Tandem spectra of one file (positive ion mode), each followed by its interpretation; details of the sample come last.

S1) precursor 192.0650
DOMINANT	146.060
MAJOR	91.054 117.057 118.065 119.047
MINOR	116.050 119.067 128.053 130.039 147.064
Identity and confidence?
Ion C10H10NO3+, likely [M+H]+ of C10H9NO3; structure open. A better scan would help confirm this. Confidence 0.79. RT 2.8 min.

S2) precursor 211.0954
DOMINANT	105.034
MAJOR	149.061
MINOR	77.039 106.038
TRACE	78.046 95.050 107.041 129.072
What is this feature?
Assigned ions: 105.034 C7H5O+, 77.039 C6H5+. Likely 2-(2-Hydroxyethoxy)ethyl benzoate, O=C(OCCOCCO)c1ccccc1 (C11H14O4, [M+H]+). Class: Benzene and substituted derivatives. Confidence 0.72. RT 4.0 min.
Candidates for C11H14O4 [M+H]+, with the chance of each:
2-(2-Hydroxyethoxy)ethyl benzoate, O=C(OCCOCCO)c1ccccc1 0.72
not listed 0.28

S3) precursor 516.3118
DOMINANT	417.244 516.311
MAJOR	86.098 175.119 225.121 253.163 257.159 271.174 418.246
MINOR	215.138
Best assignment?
Peaks explained: 417.244 C17H33N6O6+, 271.174 C7H23N6O5+, 253.163 C7H21N6O4+, 175.119 C6H15N4O2+. Ion C22H42N7O7+, likely [M+H]+ of C22H41N7O7; structure open. Confidence 0.88. RT 3.3 min.

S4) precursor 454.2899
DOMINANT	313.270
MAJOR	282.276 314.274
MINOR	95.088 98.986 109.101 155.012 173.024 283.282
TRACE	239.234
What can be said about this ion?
Composition C21H45NO7P+; not identified further. A better scan would help confirm this. RT 6.5 min.

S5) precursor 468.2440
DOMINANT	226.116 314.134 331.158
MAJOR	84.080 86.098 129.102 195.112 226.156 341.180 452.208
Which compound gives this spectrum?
Fragments with one fitting formula: 84.080 C5H10N+. Often a marker: 84.080 (lysine or pipecolate immonium); isomers are possible. RT 3.3 min.

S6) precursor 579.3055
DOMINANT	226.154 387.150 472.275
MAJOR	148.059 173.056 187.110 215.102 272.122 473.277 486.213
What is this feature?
No annotation. RT 3.6 min.

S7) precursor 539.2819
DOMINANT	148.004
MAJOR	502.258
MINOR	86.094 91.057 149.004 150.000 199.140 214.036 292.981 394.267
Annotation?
[M+Na]+ of C26H45NO7S; probably Taurocholic acid, CC(CCC(=O)NCCS(=O)(=O)O)C1CCC2C3C(O)CC4CC(O)CCC4(C)C3CC(O)C12C or a near isomer. What was isolated is the M+1 isotope of that ion. Confidence 0.71. RT 4.4 min.

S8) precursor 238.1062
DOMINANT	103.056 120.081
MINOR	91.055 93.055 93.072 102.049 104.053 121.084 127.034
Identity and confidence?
Ion C12H16NO4+, likely [M+H]+ of C12H15NO4; structure open. A better scan would help confirm this. Confidence 0.87. RT 3.6 min.

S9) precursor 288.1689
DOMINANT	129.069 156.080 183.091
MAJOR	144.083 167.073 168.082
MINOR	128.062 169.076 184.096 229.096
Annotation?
Neutral losses: C3H9N to 229.096. Fragments with one fitting formula: 156.080 C11H10N+. RT 2.9 min.

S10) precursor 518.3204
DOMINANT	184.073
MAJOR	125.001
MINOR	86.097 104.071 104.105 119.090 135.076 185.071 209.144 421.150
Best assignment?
Tentatively the lipid LPC 18:3 (C26H48NO7P, [M+H]+). A better scan would help confirm this. Confidence 0.55. RT 6.0 min.

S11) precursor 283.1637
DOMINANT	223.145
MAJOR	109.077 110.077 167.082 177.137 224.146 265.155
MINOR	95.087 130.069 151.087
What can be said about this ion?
Peaks explained: 223.145 C12H19N2O2+, 109.077 C6H9N2+. Tentative composition C14H23N2O4+. Confidence 0.53. RT 3.2 min.

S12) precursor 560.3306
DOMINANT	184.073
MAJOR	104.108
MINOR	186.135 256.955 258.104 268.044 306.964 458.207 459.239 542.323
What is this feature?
Peaks explained: 542.323 C28H49NO7P+, 104.108 C5H14NO+. Ion C28H51NO8P+, likely [M+H]+ of C28H50NO8P; structure open. Class: Glycerophospholipids. Confidence 0.96. RT 5.6 min.

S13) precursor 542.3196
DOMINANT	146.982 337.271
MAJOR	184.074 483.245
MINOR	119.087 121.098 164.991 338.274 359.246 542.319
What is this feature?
Peaks explained: 483.245 C23H41NaO7P+, 337.271 C19H38NaO3+, 146.982 C2H5NaO4P+. Ion C26H50NNaO7P+, likely [M+Na]+ of C26H50NO7P; structure open. Class: Glycerophospholipids. Confidence 0.95. RT 6.3 min.

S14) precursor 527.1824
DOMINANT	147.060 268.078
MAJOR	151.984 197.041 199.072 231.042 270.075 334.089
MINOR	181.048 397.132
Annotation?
Ion C19H35N4O9S2+, likely [M+H]+ of C19H34N4O9S2; structure open. Class: Carboxylic acids and derivatives. A better scan would help confirm this. Confidence 0.84. RT 2.7 min.
Candidates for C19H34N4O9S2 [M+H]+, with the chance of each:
CC(C)(CO)C(O)C(=O)NCCC(=O)NCCSSCC(NC(=O)CCC(N)C(=O)O)C(=O)O (in silico) 0.17
not listed 0.83

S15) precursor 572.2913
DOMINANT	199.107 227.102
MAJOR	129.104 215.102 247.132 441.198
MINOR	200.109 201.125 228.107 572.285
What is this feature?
Tentative composition C25H42N5O10+. A better scan would help confirm this. Confidence 0.69. RT 3.4 min.

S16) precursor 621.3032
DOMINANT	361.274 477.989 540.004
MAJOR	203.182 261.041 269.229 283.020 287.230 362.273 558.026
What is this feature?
Composition C29H50O12P+; not identified further. A better scan would help confirm this. Much of the strong signal is not assigned to this ion. RT 6.5 min.

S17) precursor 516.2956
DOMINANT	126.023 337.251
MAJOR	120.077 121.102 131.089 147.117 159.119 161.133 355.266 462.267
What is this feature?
Fragments: 462.267 C26H40NO4S+, 337.251 C24H33O+, 126.023 C2H8NO3S+. Ion C26H46NO7S+, likely [M+H]+ of C26H45NO7S; structure open. Class: Steroids and steroid derivatives. Confidence 0.89. RT 4.4 min.
Candidates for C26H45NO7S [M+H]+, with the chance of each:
taurohyocholic acid, CC(CCC(=O)NCCS(=O)(=O)O)C1CCC2C3C(O)C(O)C4CC(O)CCC4(C)C3CCC12C 0.30
CC(CCC(=O)NCCS(=O)(=O)O)C1CCC2C3(O)CCC4CC(O)CCC4(C)C3CC(O)C12C 0.05
CC(CCC(=O)NCCS(=O)(=O)O)C1CCC2C3CC(O)C4CC(O)CCC4(C)C3CC(O)C12C 0.03
not listed 0.62

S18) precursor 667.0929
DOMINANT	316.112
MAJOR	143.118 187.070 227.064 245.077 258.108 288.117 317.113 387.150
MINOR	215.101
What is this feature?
No annotation. RT 3.3 min.

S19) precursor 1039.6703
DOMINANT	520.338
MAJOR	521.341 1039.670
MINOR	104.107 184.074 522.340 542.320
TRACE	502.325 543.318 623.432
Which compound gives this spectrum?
Tentative composition C52H101N2O14P2+. Much of the strong signal is not assigned to this ion. RT 6.4 min.

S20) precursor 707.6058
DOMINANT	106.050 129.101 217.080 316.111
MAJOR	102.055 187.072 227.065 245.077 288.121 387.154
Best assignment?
Fragments with one fitting formula: 106.050 C3H8NO3+, 102.055 C4H8NO2+. RT 3.3 min.

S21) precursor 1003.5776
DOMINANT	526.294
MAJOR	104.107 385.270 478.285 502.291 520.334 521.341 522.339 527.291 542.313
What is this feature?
Fragments with one fitting formula: 104.107 C5H14NO+. Often a marker: 104.107 (choline); isomers are possible. RT 6.4 min.

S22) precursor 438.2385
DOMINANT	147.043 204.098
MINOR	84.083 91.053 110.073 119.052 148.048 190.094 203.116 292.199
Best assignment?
Fragment formulas: 204.098 C7H14N3O4+, 147.043 C9H7O2+. [M+H]+ of C25H31N3O4; best candidate, uncertain: Dicoumaroyl Spermidine, O=C(C=Cc1ccc(O)cc1)NCCCCNCCCNC(=O)C=Cc1ccc(O)cc1. Confidence 0.53. RT 3.6 min.
Candidates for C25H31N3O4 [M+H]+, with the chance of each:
Dicoumaroyl Spermidine, O=C(C=Cc1ccc(O)cc1)NCCCCNCCCNC(=O)C=Cc1ccc(O)cc1 0.53
O=C1CC(c2ccc(O)cc2)NCCCN(C(=O)C=Cc2ccc(O)cc2)CCCCN1 0.03
not listed 0.44

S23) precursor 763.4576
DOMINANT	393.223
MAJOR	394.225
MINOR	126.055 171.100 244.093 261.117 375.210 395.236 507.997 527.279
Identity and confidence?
Tentative composition C40H68NaO12+. Confidence 0.80. RT 4.5 min.

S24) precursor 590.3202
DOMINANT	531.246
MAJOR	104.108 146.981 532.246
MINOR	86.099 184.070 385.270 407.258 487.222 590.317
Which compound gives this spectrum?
Assigned ions: 531.246 C27H41NaO7P+, 104.108 C5H14NO+. Tentatively the lipid LPC 22:6 (C30H50NO7P, [M+Na]+). Confidence 0.62. RT 6.4 min.

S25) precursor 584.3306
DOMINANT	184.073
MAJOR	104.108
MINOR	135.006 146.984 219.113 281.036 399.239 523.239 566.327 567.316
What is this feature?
Fragments: 566.327 C30H49NO7P+, 104.108 C5H14NO+. Likely the lipid PC 22:5 (C30H50NO8P, [M+H]+). Confidence 0.80. RT 5.6 min.

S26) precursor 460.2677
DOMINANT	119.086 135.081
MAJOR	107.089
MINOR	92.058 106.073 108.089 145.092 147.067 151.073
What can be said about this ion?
Tentative composition C26H38NO6+. A better scan would help confirm this. Confidence 0.70. RT 6.0 min.

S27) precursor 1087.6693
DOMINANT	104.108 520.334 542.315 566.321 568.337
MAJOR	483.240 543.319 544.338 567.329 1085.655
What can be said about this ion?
Tentative composition C56H101N2O14P2+. A better scan would help confirm this. Much of the strong signal is not assigned to this ion. RT 6.4 min.

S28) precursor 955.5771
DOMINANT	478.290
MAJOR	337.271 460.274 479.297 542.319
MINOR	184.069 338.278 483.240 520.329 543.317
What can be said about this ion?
Tentative composition C46H89N2O14P2+. Confidence 0.59. RT 6.4 min.

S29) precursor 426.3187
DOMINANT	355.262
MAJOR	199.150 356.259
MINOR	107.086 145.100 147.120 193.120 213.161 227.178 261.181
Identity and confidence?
Assigned ions: 356.259 C23H34NO2+, 355.262 C24H35O2+, 227.178 C17H23+, 107.086 C8H11+. [M+NH4]+ of C24H40O5; probably cholic acid, CC(CCC(=O)O)C1CCC2C3C(O)CC4CC(O)CCC4(C)C3CC(O)C12C or a near isomer. Class: Steroids and steroid derivatives. Confidence 0.89. RT 5.4 min.
Candidates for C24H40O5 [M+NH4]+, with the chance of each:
cholic acid, CC(CCC(=O)O)C1CCC2C3C(O)CC4CC(O)CCC4(C)C3CC(O)C12C 0.38
avicholic acid, CC(CCC(=O)O)C1C(O)CC2C3C(O)CC4CC(O)CCC4(C)C3CCC21C 0.13
Muricholic acid, CC(CCC(=O)O)C1CCC2C3C(O)C(O)C4CC(O)CCC4(C)C3CCC12C 0.09
Cygnocholic acid, CC(CCC(=O)O)C1CC(O)C2C3C(O)CC4CC(O)CCC4(C)C3CCC12C 0.06
CC(CCC(=O)O)C1CC(O)C2C3CCC4CC(O)CCC4(C)C3C(O)CC12C 0.04
not listed 0.30

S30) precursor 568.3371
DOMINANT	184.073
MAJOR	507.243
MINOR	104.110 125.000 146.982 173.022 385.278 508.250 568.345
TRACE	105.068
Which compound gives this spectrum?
Assigned ions: 173.022 C3H10O6P+, 125.000 C2H6O4P+. Tentatively the lipid LPC 22:6 (C30H50NO7P, [M+H]+). Confidence 0.53. RT 6.5 min.

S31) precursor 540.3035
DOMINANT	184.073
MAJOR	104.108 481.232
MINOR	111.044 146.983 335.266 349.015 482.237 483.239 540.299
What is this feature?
Tentative composition C26H48NNaO7P+. Confidence 0.63. RT 6.1 min.

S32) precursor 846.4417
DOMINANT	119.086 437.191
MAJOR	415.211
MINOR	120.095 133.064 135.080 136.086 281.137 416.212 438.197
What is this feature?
Tentative composition C48H64NO12+. This ion alone may not settle the call. Confidence 0.66. RT 6.0 min.

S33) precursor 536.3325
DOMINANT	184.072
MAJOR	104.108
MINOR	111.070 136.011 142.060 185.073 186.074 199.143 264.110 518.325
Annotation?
Composition C26H51NO8P+; not identified further. A better scan would help confirm this. RT 5.4 min.

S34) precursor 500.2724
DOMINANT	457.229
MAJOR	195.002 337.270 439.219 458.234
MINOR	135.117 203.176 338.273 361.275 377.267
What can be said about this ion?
Peaks explained: 377.267 C21H38NaO4+, 337.270 C19H38NaO3+. Composition C23H44NNaO7P+; not identified further. RT 6.3 min.

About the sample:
Species: Mus musculus
Acquired on: maXis 4G
Material: ileum
Treatment: glycocholic acid gavage
Extract: methanol-water (7:3)
Dataset: Bile acids gavage experiment
MassIVE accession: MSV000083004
